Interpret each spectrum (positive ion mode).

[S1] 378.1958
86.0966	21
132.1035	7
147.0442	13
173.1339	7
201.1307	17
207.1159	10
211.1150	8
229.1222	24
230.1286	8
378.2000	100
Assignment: Low-mass fragments fit 86.0966 C5H12N+. Often a marker: 86.0966 (leucine or isoleucine immonium); isomers are possible. RT 2.9 min.

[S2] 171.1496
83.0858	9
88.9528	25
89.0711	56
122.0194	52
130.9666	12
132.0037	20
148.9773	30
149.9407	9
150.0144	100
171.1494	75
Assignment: Ion formula probably C9H19N2O+. This spectrum alone may not be enough to confirm it. Some main peaks are unassigned, so the spectrum may be mixed. RT 2.9 min.

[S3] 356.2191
81.0343	3
86.0966	100	C5H12N+
90.9772	6
109.0287	12	C6H5O2+
146.1177	53	C7H16NO2+
147.0460	8
177.0558	12	C10H9O3+
183.1128	16	C9H15N2O2+
185.1652	44	C10H21N2O+
213.1600	19	C11H21N2O2+
Assignment: Ion formula probably C17H30N3O5+. (p = 0.61). RT 2.9 min.
Ranked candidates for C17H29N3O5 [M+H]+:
- CCC(C)C(NC(=O)C(NC(=O)C1CCC(=O)N1)C(C)C)C(=O)OC (in silico) 0.06
- COC(=O)C(CC(C)C)NC(=O)C(NC(=O)C1CCC(=O)N1)C(C)C (in silico) 0.04
- other 0.90

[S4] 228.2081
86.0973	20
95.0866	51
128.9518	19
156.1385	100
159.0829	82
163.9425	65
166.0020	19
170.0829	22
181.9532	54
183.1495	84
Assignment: Ion formula probably C12H26N3O+. A better scan would help confirm this. RT 3.0 min.

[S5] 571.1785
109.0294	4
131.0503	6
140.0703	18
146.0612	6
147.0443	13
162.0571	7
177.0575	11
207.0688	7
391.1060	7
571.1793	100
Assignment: Low-mass fragments fit 109.0294 C6H5O2+. RT 3.0 min.

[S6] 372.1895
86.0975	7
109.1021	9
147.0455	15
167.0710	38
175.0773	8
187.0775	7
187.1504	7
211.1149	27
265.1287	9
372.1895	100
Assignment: Ion formula C18H27N3NaO4+; adduct and structure open. Another ion of the same compound would help confirm this. RT 3.0 min.

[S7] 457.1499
177.0549	5	C10H9O3+
217.0473	6	C10H10NaO4+
232.0708	100	C11H13NaO4+•
233.0751	16
426.1334	3
457.1522	49	precursor
Assignment: Ion C22H26NaO9+, likely [M+Na]+ of C22H26O9; structure open. (p = 0.89). RT 3.0 min.
Ranked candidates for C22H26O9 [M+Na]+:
- COc1cc(C(=O)C(CO)Oc2c(OC)cc(C=CCO)cc2OC)cc(OC)c1O (in silico) 0.12
- COc1cc(C(O)C(CO)Oc2c(OC)cc(C=CCO)cc2OC)cc2c1OCO2 (in silico) 0.05
- other 0.83

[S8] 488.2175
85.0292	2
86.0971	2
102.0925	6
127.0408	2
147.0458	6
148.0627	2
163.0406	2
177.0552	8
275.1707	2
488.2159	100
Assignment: Low-mass fragments fit 86.0971 C5H12N+, 85.0292 C4H5O2+. Often a marker: 86.0971 (leucine or isoleucine immonium); isomers are possible. RT 3.0 min.

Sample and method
Sample origin: Zea mays
Acquired on: Q-Exactive
Preparation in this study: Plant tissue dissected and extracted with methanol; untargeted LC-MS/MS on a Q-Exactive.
Extract: methanol
Material: corn plant tissue
Treatment: untreated control
Dataset: Corn-Bacillus Interaction V
Repository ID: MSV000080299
